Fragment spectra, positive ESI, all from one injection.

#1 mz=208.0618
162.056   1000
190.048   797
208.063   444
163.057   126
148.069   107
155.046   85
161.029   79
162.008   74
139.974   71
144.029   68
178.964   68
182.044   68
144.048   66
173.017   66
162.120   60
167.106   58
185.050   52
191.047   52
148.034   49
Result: The ion is C10H10NO4+. A better scan would help confirm this. Observed at 91 s.

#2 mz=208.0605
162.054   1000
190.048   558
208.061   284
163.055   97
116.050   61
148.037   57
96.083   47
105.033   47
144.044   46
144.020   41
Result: The ion is C10H10NO4+. A better scan would help confirm this. Observed at 92 s.

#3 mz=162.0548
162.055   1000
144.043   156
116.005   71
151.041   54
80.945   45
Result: Likely formula C9H7NO2 ([M+H]+, ion C9H8NO2+). Observed at 93 s.

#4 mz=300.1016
300.100   1000 <C12H18N3O4S+ precursor>
198.021   791 <C8H8NO3S+>
134.059   427
256.074   203 <C10H14N3O3S+ loss of C2H4O>
215.043   143
162.067   132 <C10H10O2+•>
199.050   83 <C11H7N2O2+>
135.063   79
150.011   70 <C6H4N3S+>
199.025   70
145.048   68 <C6H9O4+>
257.081   68
97.100   66 <C7H13+>
142.122   64 <C8H16NO+>
272.025   60
283.063   60
133.101   56 <C10H13+>
235.103   56
267.972   54
209.081   52 <C11H13O4+ loss of CH5N3S>
259.959   52
208.051   50
Result: Likely formula C12H17N3O4S ([M+H]+, ion C12H18N3O4S+). Observed at 94 s.

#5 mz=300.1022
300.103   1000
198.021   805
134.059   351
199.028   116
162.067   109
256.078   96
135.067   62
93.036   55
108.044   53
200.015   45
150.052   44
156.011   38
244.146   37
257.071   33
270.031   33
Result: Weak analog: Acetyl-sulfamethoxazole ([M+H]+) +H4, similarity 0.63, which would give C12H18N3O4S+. Observed at 95 s.

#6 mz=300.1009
198.022   1000 <C8H8NO3S+>
300.100   585 <C12H18N3O4S+ precursor>
134.060   316 <C8H8NO+>
256.079   147
199.023   107
85.076   85 <C4H9N2+>
162.067   61
215.044   40
Result: Likely formula C12H17N3O4S ([M+H]+, ion C12H18N3O4S+). Observed at 96 s.

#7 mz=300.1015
198.021   1000 <C8H8NO3S+>
300.099   574 <C12H18N3O4S+ precursor>
134.061   494
199.023   155
256.076   147
108.043   119
162.064   63
135.063   58
156.009   49
298.308   47
150.057   46
133.088   41
298.079   41
Result: Likely formula C12H17N3O4S ([M+H]+, ion C12H18N3O4S+). A better scan would help confirm this. Observed at 99 s.

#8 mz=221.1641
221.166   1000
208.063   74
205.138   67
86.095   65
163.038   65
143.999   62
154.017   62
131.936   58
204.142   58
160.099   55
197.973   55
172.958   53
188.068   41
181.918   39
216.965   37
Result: The ion is C13H21N2O+. A better scan would help confirm this. Observed at 100 s.

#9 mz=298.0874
198.023   1000 <C11H6N2S+•>
298.085   753 <C12H16N3O4S+ precursor>
134.058   701
108.042   303
101.070   212 <C4H9N2O+>
162.067   188 <C10H10O2+•>
128.071   105 <C6H10NO2+>
197.952   103
256.059   85
135.064   81
244.180   81
107.088   72
112.990   72 <CH5O4S+>
277.022   72
290.180   70
183.141   63
107.049   61 <C7H7O+>
280.174   61
156.010   59 <C6H6NO2S+>
243.005   57
175.097   55
270.037   55
Result: Likely formula C12H15N3O4S ([M+H]+, ion C12H16N3O4S+). A better scan would help confirm this. Observed at 105 s.

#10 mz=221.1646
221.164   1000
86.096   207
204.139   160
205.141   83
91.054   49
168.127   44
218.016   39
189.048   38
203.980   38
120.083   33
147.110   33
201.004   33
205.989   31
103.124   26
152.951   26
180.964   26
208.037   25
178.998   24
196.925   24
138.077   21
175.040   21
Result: Likely formula C13H20N2O ([M+H]+, ion C13H21N2O+). Observed at 106 s.

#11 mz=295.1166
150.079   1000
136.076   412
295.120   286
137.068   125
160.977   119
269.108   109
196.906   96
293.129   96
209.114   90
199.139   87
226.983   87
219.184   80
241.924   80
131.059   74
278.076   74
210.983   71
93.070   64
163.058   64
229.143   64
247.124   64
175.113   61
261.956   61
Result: Fragments with one fitting formula: 136.076 C8H10NO+, 93.070 C7H9+. Possible markers: 136.076 (tyrosine immonium). Observed at 110 s.

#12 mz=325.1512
325.151   1000 <C14H21N4O5+ precursor>
181.084   454 <C8H11N3O2+•>
182.087   109
143.055   103 <C4H7N4O2+>
318.751   59
281.883   51
323.165   51
249.955   42
151.038   41 <C8H7O3+>
166.058   41
182.111   39
126.027   38
136.055   38
134.055   36 <C3H8N3O3+>
193.080   36
285.187   36
150.091   35 <C9H12NO+>
152.037   35
125.039   33
172.147   33
267.069   33
270.971   33
Result: Best ion formula, uncertain: C14H21N4O5+. A better scan would help confirm this. Observed at 117 s.

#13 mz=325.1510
325.148   1000 <C14H21N4O5+ precursor>
181.085   731 <C10H13O3+>
182.092   114 <C8H12N3O2+>
143.054   79
284.052   48
221.086   46 <C6H13N4O5+>
123.043   41 <C7H7O2+>
148.051   40 <C7H6N3O+>
282.184   38
265.255   35
140.066   34
144.069   34
282.883   33
300.027   33
266.954   32
205.083   31
286.908   31
Result: Best ion formula, uncertain: C14H21N4O5+. A better scan would help confirm this. Observed at 118 s.

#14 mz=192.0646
146.059   1000 <C9H8NO+ loss of CH2O2>
174.054   372 <C10H8NO2+ loss of H2O>
128.051   220
192.063   192 <C10H10NO3+ precursor>
175.065   66
94.033   64
132.042   64
149.969   43
114.954   40
Result: [M+H]+ of C10H9NO3; best candidate, uncertain: (2-oxo-2,3-dihydro-1H-indol-3-yl)acetic acid, O=C(O)CC1C(O)=Nc2ccccc21. A better scan would help confirm this. Observed at 129 s.
Chance of each structure for C10H9NO3 [M+H]+: (2-oxo-2,3-dihydro-1H-indol-3-yl)acetic acid, O=C(O)CC1C(O)=Nc2ccccc21 0.53; 5-hydroxyindole-3-acetic acid, O=C(O)Cc1c[nH]c2ccc(O)cc12 0.04; other 0.43

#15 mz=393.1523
393.149   1000 <C16H21N6O6+ precursor>
216.087   516
300.111   333
240.087   203
301.108   105
230.102   97
375.139   91 <C16H19N6O5+ loss of H2O>
225.062   83 <C8H9N4O4+>
217.090   65
361.131   62
201.067   52
377.159   52
241.086   48
349.010   46
333.132   45
204.087   41
294.186   41
246.098   37
283.094   34 <C13H11N6O2+>
148.872   31
229.099   31
203.077   28 <C6H11N4O4+>
Result: [M+H]+ of C16H20N6O6; best candidate, uncertain: COC(=O)NC(C(=O)OC)C(O)Cc1c(C)nc2n(C)c3nc[nH]c3c(=O)n12. Observed at 137 s.
Chance of each structure for C16H20N6O6 [M+H]+: COC(=O)NC(C(=O)OC)C(O)Cc1c(C)nc2n(C)c3nc[nH]c3c(=O)n12 0.62; COC(=O)NC(CC(O)c1c(C)nc2n(C)c3nc[nH]c3c(=O)n12)C(=O)OC (in silico) 0.03; other 0.35

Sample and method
Organism or sample type: Homo sapiens
MS platform: impact
Run details: method: C18 reverse phase, ESI positive, Maxis Impact HD; material: feces; time: day 0; clinical group: healthy; extract: ethanol-water (9:1)
Dataset: Malawi Legume Study
